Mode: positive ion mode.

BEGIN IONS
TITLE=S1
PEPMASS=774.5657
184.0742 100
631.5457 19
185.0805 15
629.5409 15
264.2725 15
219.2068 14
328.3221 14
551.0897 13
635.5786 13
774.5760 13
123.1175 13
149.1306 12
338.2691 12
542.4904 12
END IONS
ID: Best ion formula, uncertain: C42H81NO9P+. Class: Glycerophospholipids. (p = 0.79). Retention 8.2 min.
Peak formulas, by exact mass: 123.1175 C9H15+; 328.3221 C20H42NO2+; 338.2691 C20H36NO3+

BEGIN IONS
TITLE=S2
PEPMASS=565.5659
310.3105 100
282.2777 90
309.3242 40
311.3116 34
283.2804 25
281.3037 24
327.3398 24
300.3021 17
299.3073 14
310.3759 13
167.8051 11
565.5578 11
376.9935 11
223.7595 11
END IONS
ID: Best ion formula, uncertain: C36H73N2O2+. (p = 0.61). Retention 10.1 min.
Chance of each structure for C36H72N2O2 [M+H]+: N-[2-(hexadecanoylamino)ethyl]octadecanamide, CCCCCCCCCCCCCCCCCC(=O)NCCNC(=O)CCCCCCCCCCCCCCC, p=0.20; N-[4-(hexadecanoylamino)butyl]hexadecanamide, CCCCCCCCCCCCCCCC(=O)NCCCCNC(=O)CCCCCCCCCCCCCCC, p=0.11; none of these, p=0.69
Peak formulas, by exact mass: 282.2777 C18H36NO+; 299.3073 C18H39N2O+; 309.3242 C20H41N2+; 310.3105 C20H40NO+; 327.3398 C20H43N2O+

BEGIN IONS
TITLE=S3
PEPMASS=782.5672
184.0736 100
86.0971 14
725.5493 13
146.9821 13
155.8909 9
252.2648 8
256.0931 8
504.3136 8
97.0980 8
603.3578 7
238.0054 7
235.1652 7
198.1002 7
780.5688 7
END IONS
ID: Probably PC 36:4, C44H80NO8P, as [M+H]+. (p = 0.74). Retention 8.1 min.
Peak formulas, by exact mass: 86.0971 C5H12N+; 184.0736 C5H15NO4P+; 256.0931 C8H19NO6P+; 725.5493 C42H78O7P+ (loss of C2H3NO)

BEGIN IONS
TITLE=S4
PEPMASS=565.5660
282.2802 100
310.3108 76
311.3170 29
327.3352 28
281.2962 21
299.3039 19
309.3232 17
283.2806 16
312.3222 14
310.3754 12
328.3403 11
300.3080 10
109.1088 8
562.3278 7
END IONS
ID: [M+H]+ of C36H72N2O2; probably N-[2-(hexadecanoylamino)ethyl]octadecanamide, CCCCCCCCCCCCCCCCCC(=O)NCCNC(=O)CCCCCCCCCCCCCCC or a near isomer. Class: Fatty Acyls. (p = 0.74). Retention 10.1 min.
Chance of each structure for C36H72N2O2 [M+H]+: N-[2-(hexadecanoylamino)ethyl]octadecanamide, CCCCCCCCCCCCCCCCCC(=O)NCCNC(=O)CCCCCCCCCCCCCCC, p=0.74; none of these, p=0.26
Peak formulas, by exact mass: 281.2962 C18H37N2+; 282.2802 C18H36NO+; 299.3039 C18H39N2O+; 310.3108 C20H40NO+; 327.3352 C20H43N2O+

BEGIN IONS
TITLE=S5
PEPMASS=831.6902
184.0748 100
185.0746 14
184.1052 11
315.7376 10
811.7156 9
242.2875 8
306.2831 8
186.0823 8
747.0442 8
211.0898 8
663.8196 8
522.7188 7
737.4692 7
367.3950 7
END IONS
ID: Best ion formula, uncertain: C47H96N2O7P+. Retention 7.4 min.
Peak formulas, by exact mass: 367.3950 C25H51O+

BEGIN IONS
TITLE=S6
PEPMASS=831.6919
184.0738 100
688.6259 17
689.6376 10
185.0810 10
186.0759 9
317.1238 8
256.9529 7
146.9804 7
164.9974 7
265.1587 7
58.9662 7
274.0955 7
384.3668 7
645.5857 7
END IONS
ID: Best ion formula, uncertain: C47H96N2O7P+. (p = 0.57). Retention 7.6 min.
Peak formulas, by exact mass: 184.0738 C5H15NO4P+; 185.0810 C9H13O4+; 265.1587 C19H21O+; 317.1238 C13H22N2O5P+; 688.6259 C44H82NO4+

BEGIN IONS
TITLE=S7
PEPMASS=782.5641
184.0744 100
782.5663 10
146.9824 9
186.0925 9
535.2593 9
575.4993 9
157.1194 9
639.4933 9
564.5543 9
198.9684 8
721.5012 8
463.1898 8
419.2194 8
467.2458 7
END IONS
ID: A weak lead: PC 36:4, C44H80NO8P, [M+H]+. (p = 0.57). Retention 8.0 min.
Peak formulas, by exact mass: 186.0925 C12H12NO+; 564.5543 C40H70N+; 782.5663 C44H81NO8P+ (precursor)

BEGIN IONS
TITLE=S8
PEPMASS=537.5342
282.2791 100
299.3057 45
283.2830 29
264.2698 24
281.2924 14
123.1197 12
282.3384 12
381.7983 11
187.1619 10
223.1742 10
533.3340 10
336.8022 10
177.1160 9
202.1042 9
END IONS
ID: Best ion formula, uncertain: C34H69N2O2+. (p = 0.57). Retention 10.0 min.
Chance of each structure for C34H68N2O2 [M+H]+: N-[2-(hexadecanoylamino)ethyl]hexadecanamide, CCCCCCCCCCCCCCCC(=O)NCCNC(=O)CCCCCCCCCCCCCCC, p=0.20; 2-hexyl-N-[2-(2-hexyldecanoylamino)ethyl]decanamide, CCCCCCCCC(CCCCCC)C(=O)NCCNC(=O)C(CCCCCC)CCCCCCCC, p=0.04; none of these, p=0.76
Peak formulas, by exact mass: 264.2698 C18H34N+; 282.2791 C18H36NO+; 299.3057 C18H39N2O+

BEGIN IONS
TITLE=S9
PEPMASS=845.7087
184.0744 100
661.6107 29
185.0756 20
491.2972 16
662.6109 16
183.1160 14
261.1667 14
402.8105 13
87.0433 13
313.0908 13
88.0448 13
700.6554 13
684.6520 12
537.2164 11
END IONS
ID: A weak lead: PC O-40:2, C48H94NO7P, [M+NH4]+. (p = 0.57). Retention 8.2 min.
Peak formulas, by exact mass: 87.0433 C4H7O2+; 662.6109 C42H80NO4+

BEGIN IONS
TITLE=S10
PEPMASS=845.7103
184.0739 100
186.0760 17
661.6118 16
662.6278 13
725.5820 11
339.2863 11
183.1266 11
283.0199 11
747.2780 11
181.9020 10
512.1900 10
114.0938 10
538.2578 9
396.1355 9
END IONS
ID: A weak lead: PC O-40:2, C48H94NO7P, [M+NH4]+. (p = 0.58). Retention 8.5 min.
Peak formulas, by exact mass: 184.0739 C5H15NO4P+; 662.6278 C46H80NO+

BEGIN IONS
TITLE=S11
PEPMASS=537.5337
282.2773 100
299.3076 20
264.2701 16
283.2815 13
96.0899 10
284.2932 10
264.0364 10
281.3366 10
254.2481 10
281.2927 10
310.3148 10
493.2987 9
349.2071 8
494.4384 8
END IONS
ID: Best ion formula, uncertain: C34H69N2O2+. (p = 0.57). Retention 10.1 min.
Chance of each structure for C34H68N2O2 [M+H]+: N-[2-(hexadecanoylamino)ethyl]hexadecanamide, CCCCCCCCCCCCCCCC(=O)NCCNC(=O)CCCCCCCCCCCCCCC, p=0.37; none of these, p=0.63
Peak formulas, by exact mass: 254.2481 C16H32NO+; 264.2701 C18H34N+; 282.2773 C18H36NO+; 284.2932 C18H38NO+; 299.3076 C18H39N2O+

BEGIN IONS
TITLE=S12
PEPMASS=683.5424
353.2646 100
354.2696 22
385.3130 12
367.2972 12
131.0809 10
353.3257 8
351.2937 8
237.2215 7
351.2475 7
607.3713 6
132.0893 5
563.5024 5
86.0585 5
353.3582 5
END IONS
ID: Ion formula C38H76NaO8+; adduct and structure open. This scan alone may not settle the call. (p = 0.96). Retention 8.4 min.
Peak formulas, by exact mass: 237.2215 C16H29O+; 353.2646 C19H38NaO4+

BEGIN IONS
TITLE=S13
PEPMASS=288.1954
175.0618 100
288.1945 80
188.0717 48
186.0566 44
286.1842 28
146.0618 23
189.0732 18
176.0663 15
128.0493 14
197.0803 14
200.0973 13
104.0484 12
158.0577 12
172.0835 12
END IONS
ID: Ion formula C18H26NO2+; adduct and structure open. This scan alone may not settle the call. Retention 9.8 min.

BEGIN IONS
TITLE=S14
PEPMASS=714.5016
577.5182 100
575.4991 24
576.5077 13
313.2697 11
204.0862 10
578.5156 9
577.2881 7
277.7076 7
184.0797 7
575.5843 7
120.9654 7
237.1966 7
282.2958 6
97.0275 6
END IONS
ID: Probably PE 34:3, C39H72NO8P, as [M+H]+. This scan alone may not settle the call. (p = 0.71). Retention 8.0 min.
Peak formulas, by exact mass: 97.0275 C5H5O2+; 204.0862 C8H14NO5+; 577.5182 C37H69O4+; 578.5156 C36H68NO4+

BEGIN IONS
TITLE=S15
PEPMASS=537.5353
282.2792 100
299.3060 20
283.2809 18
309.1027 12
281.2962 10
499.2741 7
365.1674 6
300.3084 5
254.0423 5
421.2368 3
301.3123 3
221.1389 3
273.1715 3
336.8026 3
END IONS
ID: Tentatively N-[2-(hexadecanoylamino)ethyl]hexadecanamide, CCCCCCCCCCCCCCCC(=O)NCCNC(=O)CCCCCCCCCCCCCCC or a related isomer (C34H68N2O2, [M+H]+). (p = 0.57). Retention 10.4 min.
Chance of each structure for C34H68N2O2 [M+H]+: N-[2-(hexadecanoylamino)ethyl]hexadecanamide, CCCCCCCCCCCCCCCC(=O)NCCNC(=O)CCCCCCCCCCCCCCC, p=0.57; 2-hexyl-N-[2-(2-hexyldecanoylamino)ethyl]decanamide, CCCCCCCCC(CCCCCC)C(=O)NCCNC(=O)C(CCCCCC)CCCCCCCC, p=0.04; none of these, p=0.39
Peak formulas, by exact mass: 281.2962 C18H37N2+; 282.2792 C18H36NO+; 299.3060 C18H39N2O+

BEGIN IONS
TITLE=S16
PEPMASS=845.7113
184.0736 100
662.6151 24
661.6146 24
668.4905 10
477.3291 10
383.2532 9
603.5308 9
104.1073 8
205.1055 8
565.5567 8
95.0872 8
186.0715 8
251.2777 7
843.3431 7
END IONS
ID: Probably PC O-40:2, C48H94NO7P, as [M+NH4]+. (p = 0.74). Retention 8.7 min.
Peak formulas, by exact mass: 104.1073 C5H14NO+; 184.0736 C5H15NO4P+

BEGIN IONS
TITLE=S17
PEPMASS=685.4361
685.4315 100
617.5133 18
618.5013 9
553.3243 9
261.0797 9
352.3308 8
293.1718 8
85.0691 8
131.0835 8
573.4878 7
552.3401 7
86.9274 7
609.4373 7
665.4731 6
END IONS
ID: Ion formula C42H63NaO4P+; adduct and structure open. Another ion of the same compound would help confirm this. Retention 12.9 min.

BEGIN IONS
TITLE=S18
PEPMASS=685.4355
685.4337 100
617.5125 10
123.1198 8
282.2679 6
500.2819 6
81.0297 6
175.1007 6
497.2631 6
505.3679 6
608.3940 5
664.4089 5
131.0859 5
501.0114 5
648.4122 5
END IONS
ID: Ion formula C42H63NaO4P+; adduct and structure open. Another ion of the same compound would help confirm this. Retention 12.9 min.

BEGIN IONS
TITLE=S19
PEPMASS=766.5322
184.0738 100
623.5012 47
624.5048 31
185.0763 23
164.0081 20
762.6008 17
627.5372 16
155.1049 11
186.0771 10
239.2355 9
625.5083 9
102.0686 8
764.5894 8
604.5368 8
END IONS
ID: Best ion formula, uncertain: C43H75NO8P+. What was isolated is the M+2 isotope of that ion. (p = 0.52). Retention 9.1 min.

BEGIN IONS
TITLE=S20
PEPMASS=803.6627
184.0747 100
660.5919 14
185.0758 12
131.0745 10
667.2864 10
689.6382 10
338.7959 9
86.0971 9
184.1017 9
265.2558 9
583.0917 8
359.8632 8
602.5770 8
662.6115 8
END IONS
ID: Best ion formula, uncertain: C45H92N2O7P+. Retention 7.6 min.
Peak formulas, by exact mass: 86.0971 C5H12N+; 660.5919 C42H78NO4+; 662.6115 C42H80NO4+

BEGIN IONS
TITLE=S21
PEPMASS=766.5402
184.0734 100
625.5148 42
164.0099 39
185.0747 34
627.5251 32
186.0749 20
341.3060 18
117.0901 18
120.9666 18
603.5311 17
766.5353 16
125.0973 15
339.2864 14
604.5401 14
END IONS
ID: Best ion formula, uncertain: C43H77NO8P+. Class: Glycerophospholipids. (p = 0.57). Retention 10.0 min.
Peak formulas, by exact mass: 117.0901 C6H13O2+; 125.0973 C8H13O+; 164.0099 C4H7NO4P+; 184.0734 C5H15NO4P+; 186.0749 C8H12NO4+; 341.3060 C21H41O3+; 766.5353 C43H77NO8P+ (precursor)

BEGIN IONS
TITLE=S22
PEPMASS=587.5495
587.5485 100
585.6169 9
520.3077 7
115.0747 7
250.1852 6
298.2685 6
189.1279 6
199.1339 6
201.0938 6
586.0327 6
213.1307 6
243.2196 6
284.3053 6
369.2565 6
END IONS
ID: Best ion formula, uncertain: C36H72N2NaO2+. Another ion of the same compound would help confirm this. Retention 10.2 min.

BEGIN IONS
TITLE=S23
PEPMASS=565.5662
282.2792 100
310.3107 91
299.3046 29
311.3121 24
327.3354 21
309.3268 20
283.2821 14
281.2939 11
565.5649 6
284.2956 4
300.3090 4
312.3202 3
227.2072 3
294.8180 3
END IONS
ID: [M+H]+ of C36H72N2O2; probably N-[2-(hexadecanoylamino)ethyl]octadecanamide, CCCCCCCCCCCCCCCCCC(=O)NCCNC(=O)CCCCCCCCCCCCCCC or a near isomer. (p = 0.72). Retention 10.2 min.
Chance of each structure for C36H72N2O2 [M+H]+: N-[2-(hexadecanoylamino)ethyl]octadecanamide, CCCCCCCCCCCCCCCCCC(=O)NCCNC(=O)CCCCCCCCCCCCCCC, p=0.72; none of these, p=0.28
Peak formulas, by exact mass: 281.2939 C18H37N2+; 282.2792 C18H36NO+; 284.2956 C18H38NO+; 299.3046 C18H39N2O+; 309.3268 C20H41N2+; 310.3107 C20H40NO+; 327.3354 C20H43N2O+; 565.5649 C36H73N2O2+ (precursor)

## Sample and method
MS platform: maXis
Study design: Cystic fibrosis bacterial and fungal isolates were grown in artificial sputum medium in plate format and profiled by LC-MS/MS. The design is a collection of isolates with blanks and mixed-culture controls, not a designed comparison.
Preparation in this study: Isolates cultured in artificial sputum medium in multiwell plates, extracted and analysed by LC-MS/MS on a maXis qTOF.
Run type: pooled QC
Project: CF Strains ASM Media
